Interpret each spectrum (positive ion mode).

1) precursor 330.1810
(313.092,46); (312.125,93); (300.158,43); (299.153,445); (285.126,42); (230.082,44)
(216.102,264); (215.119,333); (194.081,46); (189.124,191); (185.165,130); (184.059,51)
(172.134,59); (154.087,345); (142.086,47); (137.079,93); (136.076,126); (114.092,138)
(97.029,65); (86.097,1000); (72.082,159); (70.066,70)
Formula candidates: C18H24N3O3+, score 0.81. The first would be C18H23N3O3 as [M+H]+. Assuming C18H24N3O3+: fragment formulas: 230.082 C13H12NO3+, 216.102 C13H14NO2+, 215.119 C13H15N2O+, 194.081 C10H12NO3+, 189.124 C8H17N2O3+, 172.134 C9H18NO2+, 154.087 C8H12NO2+, 142.086 C7H12NO2+, 136.076 C8H10NO+, 114.092 C6H12NO+, 97.029 C5H5O2+, 86.097 C5H12N+, 72.082 C4H10N+, 70.066 C4H8N+. Eluted at 484 s.

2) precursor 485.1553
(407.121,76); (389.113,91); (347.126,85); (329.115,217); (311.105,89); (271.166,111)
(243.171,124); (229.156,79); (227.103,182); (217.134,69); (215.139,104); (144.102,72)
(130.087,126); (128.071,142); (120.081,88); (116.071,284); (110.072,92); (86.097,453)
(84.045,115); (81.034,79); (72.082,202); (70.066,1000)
Low-mass fragments fit 144.102 C7H14NO2+, 130.087 C6H12NO2+, 128.071 C6H10NO2+, 120.081 C8H10N+, 116.071 C5H10NO2+, 110.072 C5H8N3+, 86.097 C5H12N+, 84.045 C4H6NO+, 81.034 C5H5O+, 70.066 C4H8N+. Possible markers: 86.097 (leucine or isoleucine immonium), 70.066 (proline immonium). Eluted at 487 s.

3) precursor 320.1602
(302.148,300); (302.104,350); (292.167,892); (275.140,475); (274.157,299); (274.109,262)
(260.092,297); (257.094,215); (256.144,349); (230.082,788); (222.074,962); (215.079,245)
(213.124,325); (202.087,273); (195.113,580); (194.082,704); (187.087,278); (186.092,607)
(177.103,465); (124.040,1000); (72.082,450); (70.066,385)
Mass differences fit CO to 292.167, CH3NO to 275.140, CH2O2 to 274.157. Low-mass fragments fit 124.040 C6H6NO2+, 72.082 C4H10N+, 70.066 C4H8N+. Possible markers: 70.066 (proline immonium). Eluted at 478 s.

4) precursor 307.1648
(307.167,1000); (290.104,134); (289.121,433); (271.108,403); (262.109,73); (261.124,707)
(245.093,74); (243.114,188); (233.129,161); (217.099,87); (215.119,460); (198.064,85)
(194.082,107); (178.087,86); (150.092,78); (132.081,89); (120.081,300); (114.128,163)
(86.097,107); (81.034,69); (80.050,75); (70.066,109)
Likely formula C16H22N2O4 ([M+H]+, ion C16H23N2O4+). Confidence 0.81. Eluted at 486 s.
Assigned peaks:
  m/z 70.066 C4H8N+
  m/z 80.050 C5H6N+
  m/z 81.034 C5H5O+
  m/z 86.097 C5H12N+
  m/z 114.128 C7H16N+
  m/z 120.081 C8H10N+
  m/z 132.081 C9H10N+
  m/z 150.092 C9H12NO+
  m/z 178.087 C10H12NO2+
  m/z 194.082 C10H12NO3+
  m/z 198.064 C8H10N2O4+•
  m/z 215.119 C13H15N2O+
  m/z 233.129 C13H17N2O2+
  m/z 243.114 C14H15N2O2+
  m/z 245.093 C13H13N2O3+
  m/z 261.124 C14H17N2O3+
  m/z 262.109 C14H16NO4+
  m/z 307.167 C16H23N2O4+ precursor

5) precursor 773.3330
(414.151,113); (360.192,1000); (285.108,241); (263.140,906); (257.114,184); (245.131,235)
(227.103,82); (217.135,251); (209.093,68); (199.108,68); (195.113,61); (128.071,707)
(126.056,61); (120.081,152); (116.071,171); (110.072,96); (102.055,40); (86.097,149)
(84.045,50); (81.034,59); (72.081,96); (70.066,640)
Low-mass fragments fit 128.071 C6H10NO2+, 126.056 C6H8NO2+, 120.081 C8H10N+, 116.071 C5H10NO2+, 110.072 C5H8N3+, 86.097 C5H12N+, 81.034 C5H5O+, 72.081 C4H10N+, 70.066 C4H8N+. Possible markers: 120.081 (phenylalanine immonium), 70.066 (proline immonium). Eluted at 487 s.

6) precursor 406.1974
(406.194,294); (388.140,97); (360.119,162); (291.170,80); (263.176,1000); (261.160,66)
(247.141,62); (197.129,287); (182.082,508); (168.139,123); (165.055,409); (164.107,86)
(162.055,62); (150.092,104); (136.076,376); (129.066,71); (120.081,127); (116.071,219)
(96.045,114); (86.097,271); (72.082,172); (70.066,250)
Low-mass fragments fit 168.139 C10H18NO+, 164.107 C10H14NO+, 150.092 C9H12NO+, 136.076 C8H10NO+, 120.081 C8H10N+, 116.071 C5H10NO2+, 96.045 C5H6NO+, 86.097 C5H12N+, 72.082 C4H10N+, 70.066 C4H8N+. Possible markers: 136.076 (tyrosine immonium), 86.097 (leucine or isoleucine immonium), 70.066 (proline immonium). Formula candidates: C20H28N3O6+, score 0.18. Eluted at 486 s.

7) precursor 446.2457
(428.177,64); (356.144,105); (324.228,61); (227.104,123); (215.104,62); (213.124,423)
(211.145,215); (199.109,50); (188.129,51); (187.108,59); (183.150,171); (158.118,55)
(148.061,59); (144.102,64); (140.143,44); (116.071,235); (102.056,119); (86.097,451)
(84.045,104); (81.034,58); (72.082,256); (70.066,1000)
Low-mass fragments fit 158.118 C8H16NO2+, 148.061 C5H10NO4+, 144.102 C7H14NO2+, 116.071 C5H10NO2+, 102.056 C4H8NO2+, 86.097 C5H12N+, 84.045 C4H6NO+, 81.034 C5H5O+. Possible markers: 86.097 (leucine or isoleucine immonium). Eluted at 487 s.

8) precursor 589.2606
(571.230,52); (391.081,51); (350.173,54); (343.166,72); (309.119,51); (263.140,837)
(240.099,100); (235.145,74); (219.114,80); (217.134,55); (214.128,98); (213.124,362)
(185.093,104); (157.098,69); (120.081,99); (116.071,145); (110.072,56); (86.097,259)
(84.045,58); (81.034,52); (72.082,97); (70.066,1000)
Low-mass fragments fit 157.098 C7H13N2O2+, 120.081 C8H10N+, 116.071 C5H10NO2+, 110.072 C5H8N3+, 86.097 C5H12N+, 81.034 C5H5O+, 72.082 C4H10N+, 70.066 C4H8N+. Possible markers: 86.097 (leucine or isoleucine immonium), 70.066 (proline immonium). Eluted at 484 s.

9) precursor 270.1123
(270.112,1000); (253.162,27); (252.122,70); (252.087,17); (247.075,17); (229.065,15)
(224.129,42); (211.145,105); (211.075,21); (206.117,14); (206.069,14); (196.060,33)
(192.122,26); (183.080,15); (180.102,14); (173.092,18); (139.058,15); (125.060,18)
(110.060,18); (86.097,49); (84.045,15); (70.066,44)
Ion formula probably C16H16NO3+. This ion alone may not settle the call. Eluted at 491 s.

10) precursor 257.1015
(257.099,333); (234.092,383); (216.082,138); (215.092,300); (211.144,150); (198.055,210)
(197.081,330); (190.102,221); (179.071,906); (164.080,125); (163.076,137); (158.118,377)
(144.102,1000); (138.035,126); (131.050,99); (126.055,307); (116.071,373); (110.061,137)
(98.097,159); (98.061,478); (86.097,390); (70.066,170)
Mass differences fit C2H2O to 215.092, C2H4O2 to 197.081. Low-mass fragments fit 126.055 C6H8NO2+, 116.071 C5H10NO2+, 110.061 C6H8NO+, 98.097 C6H12N+, 98.061 C5H8NO+, 86.097 C5H12N+. Possible markers: 86.097 (leucine or isoleucine immonium). Eluted at 492 s.

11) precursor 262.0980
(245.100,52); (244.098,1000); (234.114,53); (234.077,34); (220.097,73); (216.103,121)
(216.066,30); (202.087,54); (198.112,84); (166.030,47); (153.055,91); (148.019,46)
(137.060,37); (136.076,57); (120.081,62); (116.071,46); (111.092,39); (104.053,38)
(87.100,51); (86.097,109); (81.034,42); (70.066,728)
Low-mass fragments fit 136.076 C8H10NO+, 120.081 C8H10N+, 86.097 C5H12N+. Eluted at 482 s.

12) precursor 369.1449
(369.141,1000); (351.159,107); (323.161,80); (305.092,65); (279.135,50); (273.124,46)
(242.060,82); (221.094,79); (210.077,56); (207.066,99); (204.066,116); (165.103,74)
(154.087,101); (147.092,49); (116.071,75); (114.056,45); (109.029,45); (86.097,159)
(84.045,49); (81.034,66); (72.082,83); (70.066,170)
Low-mass fragments fit 165.103 C9H13N2O+, 154.087 C8H12NO2+, 147.092 C9H11N2+, 116.071 C5H10NO2+, 114.056 C5H8NO2+, 109.029 C6H5O2+, 86.097 C5H12N+, 84.045 C4H6NO+, 81.034 C5H5O+. Possible markers: 86.097 (leucine or isoleucine immonium), 84.045 (glutamate or glutamine fragment). Eluted at 484 s.

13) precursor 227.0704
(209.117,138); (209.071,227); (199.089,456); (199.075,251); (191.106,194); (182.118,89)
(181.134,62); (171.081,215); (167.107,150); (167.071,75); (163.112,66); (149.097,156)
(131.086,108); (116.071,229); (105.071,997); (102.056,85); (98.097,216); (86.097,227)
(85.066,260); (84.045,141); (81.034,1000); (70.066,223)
Low-mass fragments fit 149.097 C10H13O+, 131.086 C10H11+, 116.071 C5H10NO2+, 105.071 C8H9+, 102.056 C4H8NO2+, 98.097 C6H12N+, 86.097 C5H12N+, 85.066 C5H9O+, 84.045 C4H6NO+, 81.034 C5H5O+, 70.066 C4H8N+. Possible markers: 86.097 (leucine or isoleucine immonium), 70.066 (proline immonium). Eluted at 488 s.

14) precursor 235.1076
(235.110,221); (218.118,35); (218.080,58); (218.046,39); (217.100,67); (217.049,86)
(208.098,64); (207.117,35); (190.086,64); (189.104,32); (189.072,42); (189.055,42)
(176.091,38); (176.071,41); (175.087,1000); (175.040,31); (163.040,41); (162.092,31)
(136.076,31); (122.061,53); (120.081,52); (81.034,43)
Likely formula C12H14N2O3 ([M+H]+, ion C12H15N2O3+). Confidence 0.74. Eluted at 484 s.
Assigned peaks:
  m/z 81.034 C5H5O+
  m/z 120.081 C8H10N+
  m/z 122.061 C7H8NO+
  m/z 163.040 C9H7O3+
  m/z 175.087 C10H11N2O+
  m/z 176.071 C10H10NO2+
  m/z 189.055 C11H9O3+
  m/z 208.098 C11H14NO3+
  m/z 235.110 C12H15N2O3+ precursor

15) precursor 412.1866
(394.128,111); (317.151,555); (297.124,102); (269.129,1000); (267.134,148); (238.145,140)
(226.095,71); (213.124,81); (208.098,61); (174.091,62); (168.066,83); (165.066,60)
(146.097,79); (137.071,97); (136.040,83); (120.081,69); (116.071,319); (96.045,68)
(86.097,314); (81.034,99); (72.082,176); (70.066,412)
Likely formula C22H25N3O5 ([M+H]+, ion C22H26N3O5+). Confidence 0.80. Eluted at 479 s.
Assigned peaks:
  m/z 70.066 C4H8N+
  m/z 72.082 C4H10N+
  m/z 81.034 C5H5O+
  m/z 86.097 C5H12N+
  m/z 96.045 C5H6NO+
  m/z 116.071 C5H10NO2+
  m/z 120.081 C8H10N+
  m/z 136.040 C7H6NO2+
  m/z 137.071 C7H9N2O+
  m/z 146.097 C10H12N+
  m/z 165.066 C8H9N2O2+
  m/z 168.066 C8H10NO3+
  m/z 174.091 C11H12NO+
  m/z 208.098 C11H14NO3+
  m/z 213.124 C10H17N2O3+
  m/z 238.145 C13H20NO3+
  m/z 267.134 C13H19N2O4+
  m/z 269.129 C16H17N2O2+
  m/z 297.124 C17H17N2O3+
  m/z 317.151 C17H21N2O4+

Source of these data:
Source given for the study: cereal vinegar sediment (food)
Mass spectrometer: Q Exactive HF-X
Method: positive mode, HSS T3, Q Exactive HF-X
Material: cereal vinegar sediment
Extract: 80% methanol
Dataset: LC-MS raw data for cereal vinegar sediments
